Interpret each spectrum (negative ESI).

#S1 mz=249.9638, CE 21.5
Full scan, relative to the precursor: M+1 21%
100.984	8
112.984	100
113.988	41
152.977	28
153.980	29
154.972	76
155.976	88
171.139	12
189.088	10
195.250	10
Likely inorganic or metal-containing ion. Estimated probability 0.80. Retention 29.7 min.

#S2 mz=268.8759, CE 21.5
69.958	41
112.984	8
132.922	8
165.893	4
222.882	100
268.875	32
Likely inorganic or metal-containing ion. A better scan would help confirm this. Estimated probability 0.78. Retention 29.6 min.

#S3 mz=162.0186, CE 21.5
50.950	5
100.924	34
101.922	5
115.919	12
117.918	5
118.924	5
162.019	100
Likely inorganic or metal-containing ion. Estimated probability 0.80. Retention 29.6 min.

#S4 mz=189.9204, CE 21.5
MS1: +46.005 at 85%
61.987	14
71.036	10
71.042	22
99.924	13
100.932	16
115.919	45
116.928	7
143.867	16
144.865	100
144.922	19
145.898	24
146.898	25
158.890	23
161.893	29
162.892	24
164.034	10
Likely inorganic or metal-containing ion. Estimated probability 0.80. Retention 29.7 min.

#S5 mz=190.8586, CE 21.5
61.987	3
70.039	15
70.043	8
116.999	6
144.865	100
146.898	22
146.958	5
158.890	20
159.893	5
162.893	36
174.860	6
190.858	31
Likely inorganic or metal-containing ion. Estimated probability 0.80. The spectrum may be mixed. Retention 29.7 min.

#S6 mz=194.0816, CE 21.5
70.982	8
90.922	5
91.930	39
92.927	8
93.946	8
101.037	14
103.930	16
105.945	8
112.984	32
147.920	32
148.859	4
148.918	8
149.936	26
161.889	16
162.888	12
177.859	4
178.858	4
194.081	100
Likely inorganic or metal-containing ion. Estimated probability 0.80. The spectrum may be mixed. Retention 29.6 min.

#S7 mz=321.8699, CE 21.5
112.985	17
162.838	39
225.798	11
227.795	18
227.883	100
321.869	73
Likely inorganic or metal-containing ion. Estimated probability 0.80. Retention 29.7 min.

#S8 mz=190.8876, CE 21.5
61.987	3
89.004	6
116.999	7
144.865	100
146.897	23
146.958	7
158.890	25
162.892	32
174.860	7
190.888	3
Likely inorganic or metal-containing ion. Estimated probability 0.80. The spectrum may be mixed. Retention 29.7 min.

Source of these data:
Source: Solanum lycopersicum
Mass spectrometer: Thermo Q Exactive Plus Orbitrap
Study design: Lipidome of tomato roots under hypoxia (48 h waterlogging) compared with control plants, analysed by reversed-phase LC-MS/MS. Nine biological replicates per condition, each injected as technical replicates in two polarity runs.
This injection: method: C30 reversed phase, negative mode; treatment: control (no waterlogging); material: roots; strain: Moneymaker; extract: isopropanol/chloroform/methanol lipid extraction
Title: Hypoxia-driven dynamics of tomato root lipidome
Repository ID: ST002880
